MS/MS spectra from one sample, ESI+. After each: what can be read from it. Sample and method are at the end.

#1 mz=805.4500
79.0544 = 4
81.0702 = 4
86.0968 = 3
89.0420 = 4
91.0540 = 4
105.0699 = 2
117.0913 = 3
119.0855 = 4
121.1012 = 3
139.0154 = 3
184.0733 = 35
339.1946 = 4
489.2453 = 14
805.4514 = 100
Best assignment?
By mass alone: 121.1012 C9H13+, 119.0855 C9H11+, 117.0913 C6H13O2+, 105.0699 C8H9+, 91.0540 C7H7+, 86.0968 C5H12N+, 81.0702 C6H9+, 79.0544 C6H7+. Observed at 11.1 min.

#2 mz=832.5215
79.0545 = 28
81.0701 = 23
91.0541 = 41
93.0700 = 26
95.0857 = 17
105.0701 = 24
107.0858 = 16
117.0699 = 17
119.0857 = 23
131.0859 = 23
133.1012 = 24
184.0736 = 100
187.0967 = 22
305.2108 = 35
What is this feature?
By mass alone: 133.1012 C10H13+, 131.0859 C10H11+, 119.0857 C9H11+, 117.0699 C9H9+, 107.0858 C8H11+, 105.0701 C8H9+, 95.0857 C7H11+, 93.0700 C7H9+, 91.0541 C7H7+, 81.0701 C6H9+, 79.0545 C6H7+. Observed at 11.1 min.

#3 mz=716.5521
87.0442 = 9 "C4H7O2+"
89.0598 = 100 "C4H9O2+"
133.0860 = 71 "C6H13O3+"
177.1125 = 19 "C8H17O4+"
503.3068 = 10 "C22H47O12+"
Which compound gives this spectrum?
C36H78NO12+; most likely C36H74O12 as [M+NH4]+. No structure assigned. Likely class: Organooxygen compounds. (p = 0.77). Observed at 11.2 min.
Structure candidates for C36H74O12 [M+NH4]+, most likely first: CCCCCCCCCCCCCCOCCOCCOCCOCCOCCOCCOCCOCCOCCOCCOCCO, p=0.46; not listed, p=0.54

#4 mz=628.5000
87.0442 = 6 "C4H7O2+"
89.0598 = 100 "C4H9O2+"
107.0706 = 3
133.0861 = 72 "C6H13O3+"
177.1124 = 21 "C8H17O4+"
221.1385 = 4
415.2544 = 20 "C18H39O10+"
Annotation?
[M+NH4]+ of C32H66O10; a weak lead is CCCCCCCCCCCCCCOCCOCCOCCOCCOCCOCCOCCOCCOCCO or something close to it. Likely class: Organooxygen compounds. (p = 0.66). Observed at 11.2 min.
Structure candidates for C32H66O10 [M+NH4]+, most likely first: CCCCCCCCCCCCCCOCCOCCOCCOCCOCCOCCOCCOCCOCCO, p=0.66; not listed, p=0.34

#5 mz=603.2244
84.0100 = 2
107.0865 = 2 "C8H11+"
249.7952 = 2
292.0049 = 2
471.2163 = 4
483.2276 = 3
484.1868 = 3 "C28H26N3O5+"
497.1973 = 4
498.2052 = 35
499.2139 = 32
527.2079 = 49 "C33H27N4O3+"
529.1855 = 4
543.2031 = 7 "C33H27N4O4+"
603.2247 = 100 "C35H31N4O6+ (precursor)"
Annotation?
Tentative composition C35H31N4O6+. (p = 0.57). Observed at 11.2 min.
Structure candidates for C35H30N4O6 [M+H]+, most likely first: C=CC1=C(C)C2=NC1=CC1=C(C)C3=C(O)C(O)(C(=O)OC)C(=C4N=C(C=c5[nH]c(c(C=C)c5C)=C2)C(C)=C4C=CC(=O)O)C3=N1, p=0.46; not listed, p=0.54

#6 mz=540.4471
87.0442 = 3
89.0598 = 100
107.0706 = 3
133.0860 = 87
177.1124 = 24
221.1386 = 4
239.1487 = 5 "C10H23O6+"
283.1750 = 4
327.2014 = 53 "C14H31O8+"
Annotation?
[M+NH4]+ of C28H58O8; a weak lead is CCCCCCCCCCCCCCOCCOCCOCCOCCOCCOCCOCCO or something close to it. Likely class: Organooxygen compounds. (p = 0.61). Observed at 11.2 min.
Structure candidates for C28H58O8 [M+NH4]+, most likely first: CCCCCCCCCCCCCCOCCOCCOCCOCCOCCOCCOCCO, p=0.61; not listed, p=0.39

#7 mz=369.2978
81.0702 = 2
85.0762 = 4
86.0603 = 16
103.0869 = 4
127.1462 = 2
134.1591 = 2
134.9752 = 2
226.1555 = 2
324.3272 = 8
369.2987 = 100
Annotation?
Composition C20H42NaO4+; not identified further. This ion alone may not settle the call. Observed at 11.4 min.

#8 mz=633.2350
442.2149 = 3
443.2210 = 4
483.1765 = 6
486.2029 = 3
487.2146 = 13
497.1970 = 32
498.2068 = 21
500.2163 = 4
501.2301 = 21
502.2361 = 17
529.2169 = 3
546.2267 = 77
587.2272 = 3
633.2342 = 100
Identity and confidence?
Ranked ion formulas (unconfirmed): C31H36F3N4O5S+ (97% of fragment height). Observed at 11.4 min.

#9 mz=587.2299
440.2014 = 2 "C32H26NO+"
455.2237 = 13
456.2310 = 2 "C31H28N4+•"
481.2037 = 6 "C32H25N4O+"
482.2109 = 5
483.2189 = 12
484.2281 = 5 "C34H30NO2+"
496.1895 = 4
499.2127 = 3 "C32H27N4O2+"
500.2217 = 3 "C34H30NO3+"
511.2134 = 19 "C33H27N4O2+"
527.2082 = 9 "C33H27N4O3+"
543.2398 = 9 "C34H31N4O3+"
587.2299 = 100 "C35H31N4O5+ (precursor)"
Best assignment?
C35H31N4O5+; most likely C35H30N4O5 as [M+H]+. No structure assigned. Likely class: Tetrapyrroles and derivatives. (p = 0.74). Observed at 11.4 min.
Structure candidates for C35H30N4O5 [M+H]+, most likely first: C=CC1=C(C)c2cc3[nH]c(c(C=CC(=O)O)c3C)c3c4nc(cc5[nH]c(cc1n2)c(C)c5C=C)C(C)=C4C(=O)C3C(=O)OC, p=0.44; not listed, p=0.56

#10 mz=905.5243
84.8936 = 2
91.0543 = 3 "C7H7+"
185.0416 = 2 "C6H10NaO5+"
243.0838 = 3 "C9H16NaO6+"
347.0953 = 4 "C12H20NaO10+"
405.1389 = 10 "C17H25O11+"
489.2466 = 9 "C25H38NaO8+"
543.1548 = 3
625.1646 = 3
651.2996 = 28
657.3466 = 14
782.5023 = 3
901.7293 = 3
905.5244 = 100 "C47H78NaO15+ (precursor)"
Which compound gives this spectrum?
Tentative composition C47H78NaO15+. (p = 0.67). Observed at 11.5 min.

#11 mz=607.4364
79.0546 = 42 "C6H7+"
81.0701 = 52 "C6H9+"
91.0544 = 77 "C7H7+"
93.0700 = 44 "C7H9+"
95.0858 = 42 "C7H11+"
105.0700 = 50 "C8H9+"
131.0858 = 49 "C10H11+"
133.1013 = 57 "C10H13+"
267.2108 = 49 "C20H27+"
285.2216 = 51 "C20H29O+"
305.2111 = 65 "C19H29O3+"
505.2597 = 46
533.2556 = 100
607.4417 = 75 "C39H59O5+ (precursor)"
What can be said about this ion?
Composition C39H59O5+; not identified further. Likely class: Glycerolipids. (p = 0.96). Observed at 11.5 min.

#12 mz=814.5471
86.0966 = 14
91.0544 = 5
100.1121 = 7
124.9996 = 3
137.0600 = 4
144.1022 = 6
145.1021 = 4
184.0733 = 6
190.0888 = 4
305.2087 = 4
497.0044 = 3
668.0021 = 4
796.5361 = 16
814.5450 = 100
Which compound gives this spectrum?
Mass differences fit H2O to 796.5361. By mass alone: 144.1022 C7H14NO2+, 100.1121 C6H14N+, 91.0544 C7H7+, 86.0966 C5H12N+. Observed at 11.5 min.

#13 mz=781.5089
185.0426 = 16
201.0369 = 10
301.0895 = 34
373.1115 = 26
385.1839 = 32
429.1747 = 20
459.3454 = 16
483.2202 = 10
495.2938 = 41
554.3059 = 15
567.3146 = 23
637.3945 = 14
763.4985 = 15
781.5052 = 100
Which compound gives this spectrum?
Mass differences fit H2O to 763.4985. Observed at 11.6 min.

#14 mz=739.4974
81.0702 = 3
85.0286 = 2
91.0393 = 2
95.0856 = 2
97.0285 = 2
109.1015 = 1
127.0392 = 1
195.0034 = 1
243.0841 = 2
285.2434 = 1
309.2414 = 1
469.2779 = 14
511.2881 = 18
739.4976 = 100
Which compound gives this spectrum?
By mass alone: 127.0392 C6H7O3+, 109.1015 C8H13+, 97.0285 C5H5O2+, 95.0856 C7H11+, 91.0393 C3H7O3+, 85.0286 C4H5O2+, 81.0702 C6H9+. Ranked ion formulas (unconfirmed): C39H72NaO11+ (95% of fragment height). Observed at 11.7 min.

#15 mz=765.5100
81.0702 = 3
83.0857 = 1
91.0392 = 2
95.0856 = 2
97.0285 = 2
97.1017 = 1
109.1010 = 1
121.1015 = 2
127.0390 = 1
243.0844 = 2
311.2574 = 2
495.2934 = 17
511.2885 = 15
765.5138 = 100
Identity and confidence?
By mass alone: 127.0390 C6H7O3+, 121.1015 C9H13+, 109.1010 C8H13+, 97.1017 C7H13+, 97.0285 C5H5O2+, 95.0856 C7H11+, 91.0392 C3H7O3+, 83.0857 C6H11+, 81.0702 C6H9+. Observed at 11.7 min.

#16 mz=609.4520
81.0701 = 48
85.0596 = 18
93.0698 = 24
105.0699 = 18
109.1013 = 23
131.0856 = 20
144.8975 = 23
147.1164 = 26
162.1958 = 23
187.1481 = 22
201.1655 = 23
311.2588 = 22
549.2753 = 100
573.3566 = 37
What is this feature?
By mass alone: 147.1164 C11H15+, 131.0856 C10H11+, 109.1013 C8H13+, 105.0699 C8H9+, 93.0698 C7H9+, 81.0701 C6H9+. Observed at 11.8 min.

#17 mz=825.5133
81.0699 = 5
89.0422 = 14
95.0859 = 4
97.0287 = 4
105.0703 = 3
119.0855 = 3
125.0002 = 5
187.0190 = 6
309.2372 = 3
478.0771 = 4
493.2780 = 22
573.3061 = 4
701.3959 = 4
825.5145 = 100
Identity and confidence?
By mass alone: 119.0855 C9H11+, 105.0703 C8H9+, 97.0287 C5H5O2+, 95.0859 C7H11+, 81.0699 C6H9+. Observed at 11.8 min.

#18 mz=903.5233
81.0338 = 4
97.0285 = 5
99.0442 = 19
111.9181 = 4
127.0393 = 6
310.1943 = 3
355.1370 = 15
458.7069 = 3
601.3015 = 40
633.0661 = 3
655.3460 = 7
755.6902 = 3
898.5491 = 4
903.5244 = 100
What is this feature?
By mass alone: 127.0393 C6H7O3+, 99.0442 C5H7O2+, 97.0285 C5H5O2+, 81.0338 C5H5O+. Observed at 11.8 min.

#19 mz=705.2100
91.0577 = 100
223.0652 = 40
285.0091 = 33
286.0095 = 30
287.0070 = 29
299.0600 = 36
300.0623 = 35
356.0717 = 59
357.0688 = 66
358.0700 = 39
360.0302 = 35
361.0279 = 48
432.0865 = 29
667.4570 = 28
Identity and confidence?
Unknown. Observed at 12.0 min.

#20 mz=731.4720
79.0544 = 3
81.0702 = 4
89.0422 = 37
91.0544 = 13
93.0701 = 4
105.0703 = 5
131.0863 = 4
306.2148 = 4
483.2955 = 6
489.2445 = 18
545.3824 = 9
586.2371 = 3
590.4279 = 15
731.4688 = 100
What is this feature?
By mass alone: 131.0863 C10H11+, 105.0703 C8H9+, 93.0701 C7H9+, 91.0544 C7H7+, 81.0702 C6H9+, 79.0544 C6H7+. Observed at 12.2 min.

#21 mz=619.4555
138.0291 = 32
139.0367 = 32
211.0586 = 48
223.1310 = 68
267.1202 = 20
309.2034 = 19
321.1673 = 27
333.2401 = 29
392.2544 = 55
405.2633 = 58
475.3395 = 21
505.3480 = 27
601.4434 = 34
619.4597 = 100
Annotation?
Ranked ion formulas (unconfirmed): C35H64NaO7+ (87% of fragment height). Top candidate: [M+Na]+ of C35H64O7. Under C35H64NaO7+: fragment formulas: 601.4434 C35H62NaO6+, 475.3395 C27H48NaO5+, 405.2633 C22H38NaO5+, 333.2401 C19H34NaO3+, 321.1673 C16H26NaO5+, 309.2034 C16H30NaO4+, 267.1202 C12H20NaO5+, 223.1310 C11H20NaO3+, 211.0586 C8H12NaO5+, 139.0367 C5H8NaO3+. Observed at 12.3 min.

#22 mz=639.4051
105.0699 = 5 "C8H9+"
121.1013 = 17 "C9H13+"
149.0964 = 100 "C10H13O+"
165.0916 = 6 "C10H13O2+"
185.0970 = 8 "C13H13O+"
203.1432 = 6 "C14H19O+"
215.1436 = 38 "C15H19O+"
221.1530 = 7 "C14H21O2+"
223.1123 = 13 "C16H15O+"
255.1747 = 7 "C18H23O+"
281.1896 = 12 "C20H25O+"
345.2218 = 8 "C25H29O+"
547.3444 = 8 "C35H47O5+"
639.4049 = 15 "C42H55O5+ (precursor)"
Identity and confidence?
Tentative composition C42H55O5+. (p = 0.58). Observed at 12.3 min.

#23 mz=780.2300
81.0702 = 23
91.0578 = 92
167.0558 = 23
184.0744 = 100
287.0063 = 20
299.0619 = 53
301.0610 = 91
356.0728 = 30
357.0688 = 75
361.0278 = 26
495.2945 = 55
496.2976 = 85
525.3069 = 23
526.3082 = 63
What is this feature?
By mass alone: 81.0702 C6H9+. Observed at 12.7 min.

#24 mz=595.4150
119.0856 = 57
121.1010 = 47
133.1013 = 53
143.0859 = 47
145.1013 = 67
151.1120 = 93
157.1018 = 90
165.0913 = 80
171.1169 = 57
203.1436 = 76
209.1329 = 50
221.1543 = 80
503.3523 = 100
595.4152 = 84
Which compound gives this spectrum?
Ranked ion formulas (unconfirmed): C41H55O3+ (100% of fragment height). Top candidate: [M+H]+ of C41H54O3. Under C41H55O3+: fragments: 503.3523 C34H47O3+, 221.1543 C14H21O2+, 209.1329 C16H17+, 203.1436 C14H19O+, 171.1169 C13H15+, 165.0913 C10H13O2+, 157.1018 C12H13+, 151.1120 C10H15O+, 145.1013 C11H13+, 143.0859 C11H11+, 133.1013 C10H13+, 121.1010 C9H13+, 119.0856 C9H11+. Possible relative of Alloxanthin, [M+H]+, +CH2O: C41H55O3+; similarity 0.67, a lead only. Observed at 12.8 min.

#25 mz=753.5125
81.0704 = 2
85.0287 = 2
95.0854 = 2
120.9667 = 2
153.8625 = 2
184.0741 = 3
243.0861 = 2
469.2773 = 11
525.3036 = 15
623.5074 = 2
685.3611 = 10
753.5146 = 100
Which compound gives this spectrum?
By mass alone: 95.0854 C7H11+, 85.0287 C4H5O2+, 81.0704 C6H9+. Observed at 12.8 min.

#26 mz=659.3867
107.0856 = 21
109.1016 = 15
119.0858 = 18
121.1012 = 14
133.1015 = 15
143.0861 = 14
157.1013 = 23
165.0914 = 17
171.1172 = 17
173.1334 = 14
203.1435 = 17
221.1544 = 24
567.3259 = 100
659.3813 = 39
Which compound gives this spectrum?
By mass alone: 173.1334 C13H17+, 171.1172 C13H15+, 157.1013 C12H13+, 143.0861 C11H11+, 133.1015 C10H13+, 121.1012 C9H13+, 119.0858 C9H11+, 109.1016 C8H13+, 107.0856 C8H11+. Observed at 12.8 min.

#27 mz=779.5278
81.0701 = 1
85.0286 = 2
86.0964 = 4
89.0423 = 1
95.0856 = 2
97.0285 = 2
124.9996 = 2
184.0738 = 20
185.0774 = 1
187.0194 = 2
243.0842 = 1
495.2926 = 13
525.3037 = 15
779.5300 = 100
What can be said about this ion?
By mass alone: 97.0285 C5H5O2+, 95.0856 C7H11+, 86.0964 C5H12N+, 85.0286 C4H5O2+, 81.0701 C6H9+. Observed at 12.9 min.

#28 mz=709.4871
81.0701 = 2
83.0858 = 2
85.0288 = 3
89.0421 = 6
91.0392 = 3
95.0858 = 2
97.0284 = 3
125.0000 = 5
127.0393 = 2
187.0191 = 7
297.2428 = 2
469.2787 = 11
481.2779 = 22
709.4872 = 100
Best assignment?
By mass alone: 127.0393 C6H7O3+, 97.0284 C5H5O2+, 95.0858 C7H11+, 91.0392 C3H7O3+, 85.0288 C4H5O2+, 83.0858 C6H11+, 81.0701 C6H9+. Observed at 13.1 min.

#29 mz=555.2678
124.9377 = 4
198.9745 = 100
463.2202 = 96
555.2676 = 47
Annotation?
Ranked ion formulas (unconfirmed): C28H40N2NaO8+ (92% of fragment height); C25H49O7P2S+ (100% of fragment height). Top candidate: [M+Na]+ of C28H40N2O8. Observed at 13.1 min.

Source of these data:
Organism: Pseudo-nitzschia delicatissima
Mass spectrometer: Q-Exactive
Study design: Untargeted metabolomics of dissolved organic matter from cultures of five Pseudo-nitzschia species and from coastal seawater samples. Cultures were sampled as filtered (DOM) or unfiltered material, alongside culture medium and procedure blanks.
Extract: unfiltered
Material: culture dissolved organic matter
Title: Pseudonitzschia Metabolomes
Tags: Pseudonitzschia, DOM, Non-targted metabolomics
